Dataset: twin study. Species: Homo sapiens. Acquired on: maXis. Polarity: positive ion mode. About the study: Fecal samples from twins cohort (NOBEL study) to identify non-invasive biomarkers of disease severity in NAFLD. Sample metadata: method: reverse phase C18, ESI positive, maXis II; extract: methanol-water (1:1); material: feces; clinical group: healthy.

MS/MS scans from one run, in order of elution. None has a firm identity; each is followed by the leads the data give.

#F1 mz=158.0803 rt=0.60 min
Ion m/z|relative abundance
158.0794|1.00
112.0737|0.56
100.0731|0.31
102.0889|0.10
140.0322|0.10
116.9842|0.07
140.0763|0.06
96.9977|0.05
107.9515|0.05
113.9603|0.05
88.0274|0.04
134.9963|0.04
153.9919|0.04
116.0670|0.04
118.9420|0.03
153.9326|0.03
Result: Ion formula C7H12NO3+; adduct and structure open. This scan alone may not settle the call.

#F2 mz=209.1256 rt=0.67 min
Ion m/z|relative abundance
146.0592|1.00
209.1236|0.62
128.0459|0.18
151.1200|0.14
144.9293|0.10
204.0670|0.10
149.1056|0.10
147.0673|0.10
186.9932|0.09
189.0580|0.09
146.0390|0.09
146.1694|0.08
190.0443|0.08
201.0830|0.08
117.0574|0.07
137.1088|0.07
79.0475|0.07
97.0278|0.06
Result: Ion formula C9H18N2NaO2+; adduct and structure open. Another ion of the same compound would help confirm this. Much of the strong signal is not assigned to this ion.

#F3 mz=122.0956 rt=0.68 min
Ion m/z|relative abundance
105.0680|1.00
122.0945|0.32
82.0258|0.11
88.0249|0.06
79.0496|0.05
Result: Ion formula C8H12N+; adduct and structure open. This scan alone may not settle the call.

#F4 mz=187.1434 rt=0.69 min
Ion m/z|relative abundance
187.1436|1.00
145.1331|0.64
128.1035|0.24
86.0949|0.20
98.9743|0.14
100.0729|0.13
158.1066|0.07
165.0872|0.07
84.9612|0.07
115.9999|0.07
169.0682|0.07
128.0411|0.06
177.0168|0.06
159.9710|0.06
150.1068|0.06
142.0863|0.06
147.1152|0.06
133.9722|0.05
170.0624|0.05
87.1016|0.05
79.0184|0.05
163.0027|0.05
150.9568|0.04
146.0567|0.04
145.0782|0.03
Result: [M+H]+ of C9H18N2O2; best candidate, uncertain: N-(5-acetamidopentyl)acetamide, CC(=O)NCCCCCNC(C)=O.

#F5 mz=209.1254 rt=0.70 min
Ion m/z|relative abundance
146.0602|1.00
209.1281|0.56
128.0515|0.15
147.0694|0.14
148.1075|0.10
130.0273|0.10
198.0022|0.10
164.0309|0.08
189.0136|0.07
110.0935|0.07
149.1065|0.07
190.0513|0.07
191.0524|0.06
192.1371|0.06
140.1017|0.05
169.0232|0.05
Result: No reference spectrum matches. Formula: undetermined. Small ions: 148.1075 C5H14N3O2+.

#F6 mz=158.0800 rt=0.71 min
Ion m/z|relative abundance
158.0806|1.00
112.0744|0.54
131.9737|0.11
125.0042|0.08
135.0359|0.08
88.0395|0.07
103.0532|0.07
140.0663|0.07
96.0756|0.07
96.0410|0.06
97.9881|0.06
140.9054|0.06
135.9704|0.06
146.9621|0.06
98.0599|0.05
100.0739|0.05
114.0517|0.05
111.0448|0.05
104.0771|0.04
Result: Ion formula C7H12NO3+; adduct and structure open. This scan alone may not settle the call.

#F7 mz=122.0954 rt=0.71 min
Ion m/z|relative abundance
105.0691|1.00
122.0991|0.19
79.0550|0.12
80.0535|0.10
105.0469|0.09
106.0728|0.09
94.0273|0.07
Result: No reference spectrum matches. Formula: undetermined. Mass differences fit NH3 to 105.0691. Small ions: 105.0691 C8H9+.

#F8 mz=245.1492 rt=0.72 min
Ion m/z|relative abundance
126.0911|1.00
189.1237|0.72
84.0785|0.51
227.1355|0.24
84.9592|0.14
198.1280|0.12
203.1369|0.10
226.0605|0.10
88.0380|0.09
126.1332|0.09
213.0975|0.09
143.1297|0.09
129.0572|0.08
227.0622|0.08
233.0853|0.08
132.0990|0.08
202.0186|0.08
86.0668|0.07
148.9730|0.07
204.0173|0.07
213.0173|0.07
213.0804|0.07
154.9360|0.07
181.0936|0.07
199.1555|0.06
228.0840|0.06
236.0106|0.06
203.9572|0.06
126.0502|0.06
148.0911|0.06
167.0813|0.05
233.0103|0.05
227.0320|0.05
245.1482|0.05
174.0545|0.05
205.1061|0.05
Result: Likely formula C11H20N2O4 ([M+H]+, ion C11H21N2O4+).

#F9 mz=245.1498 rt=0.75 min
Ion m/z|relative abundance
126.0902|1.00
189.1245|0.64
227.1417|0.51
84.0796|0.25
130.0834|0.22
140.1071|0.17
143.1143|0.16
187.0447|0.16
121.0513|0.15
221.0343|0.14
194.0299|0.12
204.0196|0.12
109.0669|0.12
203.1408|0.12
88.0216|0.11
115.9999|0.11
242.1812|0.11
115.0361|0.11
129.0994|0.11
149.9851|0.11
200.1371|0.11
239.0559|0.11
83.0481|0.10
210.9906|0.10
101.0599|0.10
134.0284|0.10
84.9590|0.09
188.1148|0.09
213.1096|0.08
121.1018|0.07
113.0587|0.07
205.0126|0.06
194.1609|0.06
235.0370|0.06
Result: Likely formula C11H20N2O4 ([M+H]+, ion C11H21N2O4+).

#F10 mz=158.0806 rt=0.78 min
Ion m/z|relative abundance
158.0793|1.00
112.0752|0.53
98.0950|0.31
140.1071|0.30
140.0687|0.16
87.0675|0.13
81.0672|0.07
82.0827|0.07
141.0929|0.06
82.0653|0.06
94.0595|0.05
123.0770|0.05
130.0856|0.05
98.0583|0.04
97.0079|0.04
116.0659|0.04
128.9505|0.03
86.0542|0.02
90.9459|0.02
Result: Likely formula C7H11NO3 ([M+H]+, ion C7H12NO3+). Estimated probability 0.86.
Fragment ions: 158.0793: C7H12NO3+ precursor; 130.0856: C6H12NO2+; 112.0752: C6H10NO+; 82.0653: C5H8N+

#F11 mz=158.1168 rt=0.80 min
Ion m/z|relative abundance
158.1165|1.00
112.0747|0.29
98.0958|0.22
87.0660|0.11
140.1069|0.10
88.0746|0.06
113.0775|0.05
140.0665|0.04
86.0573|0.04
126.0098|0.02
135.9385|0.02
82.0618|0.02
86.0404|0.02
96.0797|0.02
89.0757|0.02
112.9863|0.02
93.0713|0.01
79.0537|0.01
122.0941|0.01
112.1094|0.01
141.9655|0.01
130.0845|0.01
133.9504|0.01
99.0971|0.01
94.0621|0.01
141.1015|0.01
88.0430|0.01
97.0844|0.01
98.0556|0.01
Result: Likely formula C8H15NO2 ([M+H]+, ion C8H16NO2+). This scan alone may not settle the call. Estimated probability 0.80.
Fragment ions: 158.1165: C8H16NO2+ precursor; 140.1069: C8H14NO+; 112.0747: C6H10NO+; 98.0958: C6H12N+; 96.0797: C6H10N+; 88.0746: C4H10NO+; 79.0537: C6H7+

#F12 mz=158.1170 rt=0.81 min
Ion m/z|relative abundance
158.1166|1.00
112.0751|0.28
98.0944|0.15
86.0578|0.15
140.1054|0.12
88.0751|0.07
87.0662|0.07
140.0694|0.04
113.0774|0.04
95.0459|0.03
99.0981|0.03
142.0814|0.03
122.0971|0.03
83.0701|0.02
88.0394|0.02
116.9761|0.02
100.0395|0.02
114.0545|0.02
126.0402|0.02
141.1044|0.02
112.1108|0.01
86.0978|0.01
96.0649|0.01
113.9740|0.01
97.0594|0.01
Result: Ion formula C8H16NO2+; adduct and structure open. This scan alone may not settle the call.

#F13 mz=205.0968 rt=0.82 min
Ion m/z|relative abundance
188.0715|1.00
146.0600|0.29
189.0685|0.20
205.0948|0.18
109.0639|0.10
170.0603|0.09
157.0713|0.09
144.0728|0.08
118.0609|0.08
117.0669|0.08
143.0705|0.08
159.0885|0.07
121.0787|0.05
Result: Ion formula C11H13N2O2+; adduct and structure open. This scan alone may not settle the call.

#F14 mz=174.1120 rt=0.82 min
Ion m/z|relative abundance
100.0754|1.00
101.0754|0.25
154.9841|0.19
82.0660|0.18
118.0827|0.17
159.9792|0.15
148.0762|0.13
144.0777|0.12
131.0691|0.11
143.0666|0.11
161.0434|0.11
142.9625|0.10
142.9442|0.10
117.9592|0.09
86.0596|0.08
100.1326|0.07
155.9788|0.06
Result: Likely formula C8H15NO3 ([M+H]+, ion C8H16NO3+).

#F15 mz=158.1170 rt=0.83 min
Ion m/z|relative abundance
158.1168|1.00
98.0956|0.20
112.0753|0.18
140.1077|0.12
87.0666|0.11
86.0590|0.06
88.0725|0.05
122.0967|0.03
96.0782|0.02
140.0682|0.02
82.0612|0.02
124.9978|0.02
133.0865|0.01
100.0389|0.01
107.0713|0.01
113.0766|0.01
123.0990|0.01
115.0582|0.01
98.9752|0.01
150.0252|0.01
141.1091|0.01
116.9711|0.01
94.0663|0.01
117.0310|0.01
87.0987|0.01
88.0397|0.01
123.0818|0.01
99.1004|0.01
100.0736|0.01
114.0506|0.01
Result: Likely formula C8H15NO2 ([M+H]+, ion C8H16NO2+). This scan alone may not settle the call. Estimated probability 0.80.
Fragment ions: 158.1168: C8H16NO2+ precursor; 122.0967: C8H12N+; 112.0753: C6H10NO+; 100.0389: C4H6NO2+; 98.0956: C6H12N+; 88.0397: C3H6NO2+; 86.0590: C4H8NO+
